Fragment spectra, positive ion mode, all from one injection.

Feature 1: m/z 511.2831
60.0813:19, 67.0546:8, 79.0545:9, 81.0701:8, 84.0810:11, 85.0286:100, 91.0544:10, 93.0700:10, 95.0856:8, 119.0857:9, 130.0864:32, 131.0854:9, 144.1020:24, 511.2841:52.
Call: Small ions: 131.0854 C10H11+, 119.0857 C9H11+, 95.0856 C7H11+, 93.0700 C7H9+, 91.0544 C7H7+, 85.0286 C4H5O2+, 84.0810 C5H10N+, 81.0701 C6H9+, 79.0545 C6H7+, 67.0546 C5H7+, 60.0813 C3H10N+. Possible markers: 85.0286 (the acylcarnitine marker). Tentative formulas, best first: C26H43N2O6S+ (score 0.28, explains 100%). Eluted at 2.7 min.

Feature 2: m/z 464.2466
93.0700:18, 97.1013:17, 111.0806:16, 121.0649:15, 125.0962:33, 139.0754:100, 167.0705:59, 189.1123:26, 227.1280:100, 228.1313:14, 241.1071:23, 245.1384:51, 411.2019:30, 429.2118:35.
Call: Ion formula probably C21H38NO10+. Eluted at 2.8 min.
Annotated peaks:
429.2118 = C21H33O9+
411.2019 = C21H31O8+
245.1384 = C12H21O5+
241.1071 = C12H17O5+
227.1280 = C12H19O4+
189.1123 = C9H17O4+
167.0705 = C9H11O3+
139.0754 = C8H11O2+
125.0962 = C8H13O+
121.0649 = C8H9O+
111.0806 = C7H11O+
97.1013 = C7H13+
93.0700 = C7H9+

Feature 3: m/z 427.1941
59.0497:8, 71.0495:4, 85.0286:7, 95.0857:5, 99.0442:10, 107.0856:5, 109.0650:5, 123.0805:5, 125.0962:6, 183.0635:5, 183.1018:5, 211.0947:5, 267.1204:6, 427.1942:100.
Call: C19H32NaO9+; most likely C19H32O9 as [M+Na]+. No structure assigned. A better scan would help confirm this. Estimated probability 0.76. Eluted at 2.8 min.
Annotated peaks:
427.1942 = C19H32NaO9+ precursor
267.1204 = C12H20NaO5+
211.0947 = C9H16NaO4+
183.1018 = C10H15O3+
183.0635 = C7H12NaO4+
125.0962 = C8H13O+
123.0805 = C8H11O+
109.0650 = C7H9O+
107.0856 = C8H11+
99.0442 = C5H7O2+
95.0857 = C7H11+
85.0286 = C4H5O2+
71.0495 = C4H7O+
59.0497 = C3H7O+

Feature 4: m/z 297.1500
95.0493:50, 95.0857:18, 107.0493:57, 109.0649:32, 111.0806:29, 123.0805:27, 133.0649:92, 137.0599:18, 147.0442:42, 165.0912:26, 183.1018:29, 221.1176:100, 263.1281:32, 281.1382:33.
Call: C19H21O3+; most likely C19H20O3 as [M+H]+. No structure assigned. A better scan would help confirm this. Estimated probability 0.78. Eluted at 2.7 min.
Annotated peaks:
221.1176 = C13H17O3+
183.1018 = C10H15O3+
165.0912 = C10H13O2+
147.0442 = C9H7O2+
137.0599 = C8H9O2+
133.0649 = C9H9O+
123.0805 = C8H11O+
111.0806 = C7H11O+
109.0649 = C7H9O+
107.0493 = C7H7O+
95.0857 = C7H11+
95.0493 = C6H7O+

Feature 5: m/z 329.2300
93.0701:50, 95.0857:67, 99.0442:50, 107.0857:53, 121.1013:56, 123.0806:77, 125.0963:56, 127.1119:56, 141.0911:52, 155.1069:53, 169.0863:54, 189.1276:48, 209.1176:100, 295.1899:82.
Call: C18H33O5+; most likely C18H32O5 as [M+H]+. No structure assigned. Estimated probability 0.81. Eluted at 2.7 min.
Annotated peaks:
295.1899 = C17H27O4+
169.0863 = C9H13O3+
155.1069 = C9H15O2+
141.0911 = C8H13O2+
127.1119 = C8H15O+
125.0963 = C8H13O+
123.0806 = C8H11O+
121.1013 = C9H13+
107.0857 = C8H11+
99.0442 = C5H7O2+
95.0857 = C7H11+
93.0701 = C7H9+

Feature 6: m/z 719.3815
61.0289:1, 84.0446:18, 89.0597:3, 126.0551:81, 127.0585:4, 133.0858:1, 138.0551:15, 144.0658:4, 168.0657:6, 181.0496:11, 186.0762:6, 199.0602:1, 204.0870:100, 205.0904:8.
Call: Ion formula probably C34H59N2O12S+. Estimated probability 0.50. Eluted at 2.7 min.
Annotated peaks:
204.0870 = C8H14NO5+
186.0762 = C8H12NO4+
181.0496 = C9H9O4+
168.0657 = C8H10NO3+
138.0551 = C7H8NO2+
126.0551 = C6H8NO2+
84.0446 = C4H6NO+

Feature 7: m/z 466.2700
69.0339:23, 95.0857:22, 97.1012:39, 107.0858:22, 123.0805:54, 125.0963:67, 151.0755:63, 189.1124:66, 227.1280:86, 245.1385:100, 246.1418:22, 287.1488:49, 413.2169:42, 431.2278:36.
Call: Small ions: 107.0858 C8H11+, 97.1012 C7H13+, 95.0857 C7H11+, 69.0339 C4H5O+. Eluted at 2.7 min.

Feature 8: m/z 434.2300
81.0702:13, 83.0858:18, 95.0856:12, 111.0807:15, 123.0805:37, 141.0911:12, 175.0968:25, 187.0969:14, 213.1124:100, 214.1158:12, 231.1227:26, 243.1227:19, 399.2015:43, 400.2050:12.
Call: Small ions: 95.0856 C7H11+, 83.0858 C6H11+, 81.0702 C6H9+. Eluted at 2.8 min.

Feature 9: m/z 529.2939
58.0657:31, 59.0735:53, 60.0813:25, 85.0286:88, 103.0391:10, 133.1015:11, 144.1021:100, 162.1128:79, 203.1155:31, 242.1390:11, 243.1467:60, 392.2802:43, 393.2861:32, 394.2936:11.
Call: Ion formula probably C26H45N2O7S+. A better scan would help confirm this. Estimated probability 0.66. Eluted at 2.7 min.
Annotated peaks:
394.2936 = C23H40NO4+
393.2861 = C20H41O7+
392.2802 = C23H38NO4+
242.1390 = C12H20NO4+
162.1128 = C7H16NO3+
144.1021 = C7H14NO2+
133.1015 = C10H13+
103.0391 = C4H7O3+
85.0286 = C4H5O2+
60.0813 = C3H10N+
58.0657 = C3H8N+

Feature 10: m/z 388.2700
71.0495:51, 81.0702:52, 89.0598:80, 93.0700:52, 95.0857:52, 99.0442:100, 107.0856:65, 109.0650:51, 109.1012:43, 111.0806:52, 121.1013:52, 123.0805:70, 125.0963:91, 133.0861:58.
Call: Ion formula probably C20H38NO6+. Estimated probability 0.59. Eluted at 2.7 min.
Annotated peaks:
133.0861 = C6H13O3+
125.0963 = C8H13O+
123.0805 = C8H11O+
121.1013 = C9H13+
111.0806 = C7H11O+
109.1012 = C8H13+
109.0650 = C7H9O+
107.0856 = C8H11+
99.0442 = C5H7O2+
95.0857 = C7H11+
93.0700 = C7H9+
89.0598 = C4H9O2+
81.0702 = C6H9+
71.0495 = C4H7O+

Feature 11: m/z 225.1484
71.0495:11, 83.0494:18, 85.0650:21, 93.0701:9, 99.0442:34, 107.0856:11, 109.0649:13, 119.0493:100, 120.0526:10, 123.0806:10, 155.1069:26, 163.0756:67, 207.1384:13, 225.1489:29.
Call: C13H21O3+; most likely C13H20O3 as [M+H]+. No structure assigned. Estimated probability 0.70. Eluted at 2.8 min.
Annotated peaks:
225.1489 = C13H21O3+ precursor
207.1384 = C13H19O2+
163.0756 = C10H11O2+
155.1069 = C9H15O2+
123.0806 = C8H11O+
119.0493 = C8H7O+
109.0649 = C7H9O+
107.0856 = C8H11+
99.0442 = C5H7O2+
93.0701 = C7H9+
85.0650 = C5H9O+
83.0494 = C5H7O+
71.0495 = C4H7O+

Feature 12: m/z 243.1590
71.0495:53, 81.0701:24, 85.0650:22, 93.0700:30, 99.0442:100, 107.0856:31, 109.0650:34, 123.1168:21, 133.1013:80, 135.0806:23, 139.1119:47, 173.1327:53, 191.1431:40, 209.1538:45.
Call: C13H23O4+; most likely C13H22O4 as [M+H]+. No structure assigned. Estimated probability 0.89. Eluted at 2.8 min.
Annotated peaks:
139.1119 = C9H15O+
133.1013 = C10H13+
123.1168 = C9H15+
109.0650 = C7H9O+
107.0856 = C8H11+
99.0442 = C5H7O2+
93.0700 = C7H9+
85.0650 = C5H9O+
81.0701 = C6H9+
71.0495 = C4H7O+

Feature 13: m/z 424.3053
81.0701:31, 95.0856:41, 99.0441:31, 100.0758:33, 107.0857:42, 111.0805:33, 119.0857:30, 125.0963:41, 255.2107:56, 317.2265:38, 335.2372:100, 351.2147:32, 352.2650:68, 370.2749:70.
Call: C24H42NO5+; most likely C24H41NO5 as [M+H]+. No structure assigned. A better scan would help confirm this. Estimated probability 0.74. Eluted at 2.7 min.
Chance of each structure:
CC(CCC(N)=O)C1CCC2C3C(O)C(O)C4CC(O)CCC4(C)C3CC(O)C12C as [M+H]+ (in silico) 0.05
7-Ketodeoxycholic acid, CC(CCC(=O)O)C1CCC2C3C(=O)CC4CC(O)CCC4(C)C3CC(O)C12C as [M+NH4]+ 0.03
CC(CCC(=O)O)C1CCC2C3C(CC(O)C12C)C1(C)CCC(O)CC1CC3(N)O as [M+H]+ 0.03
something else 0.89
Annotated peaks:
370.2749 = C24H36NO2+
352.2650 = C24H34NO+
351.2147 = C20H31O5+
335.2372 = C24H31O+
125.0963 = C8H13O+
119.0857 = C9H11+
111.0805 = C7H11O+
107.0857 = C8H11+
100.0758 = C5H10NO+
99.0441 = C5H7O2+
95.0856 = C7H11+
81.0701 = C6H9+

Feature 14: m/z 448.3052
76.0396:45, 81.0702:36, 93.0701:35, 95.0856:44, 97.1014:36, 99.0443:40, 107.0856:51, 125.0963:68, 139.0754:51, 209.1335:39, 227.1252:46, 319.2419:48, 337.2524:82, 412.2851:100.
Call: Ion formula probably C26H42NO5+. Estimated probability 0.76. Eluted at 2.8 min.
Annotated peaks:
412.2851 = C26H38NO3+
337.2524 = C24H33O+
319.2419 = C24H31+
209.1335 = C16H17+
139.0754 = C8H11O2+
125.0963 = C8H13O+
107.0856 = C8H11+
99.0443 = C5H7O2+
97.1014 = C7H13+
95.0856 = C7H11+
93.0701 = C7H9+
81.0702 = C6H9+
76.0396 = C2H6NO2+

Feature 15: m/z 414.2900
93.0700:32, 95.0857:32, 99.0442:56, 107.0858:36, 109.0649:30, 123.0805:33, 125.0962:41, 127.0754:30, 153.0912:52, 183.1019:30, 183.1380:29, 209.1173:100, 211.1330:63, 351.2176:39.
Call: Small ions: 107.0858 C8H11+, 95.0857 C7H11+, 93.0700 C7H9+. Eluted at 2.7 min.

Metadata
Organism: Homo sapiens
Instrument: Q Exactive
Extract: ethanol-water (9:1)
Material: feces
Time: day 6
Method: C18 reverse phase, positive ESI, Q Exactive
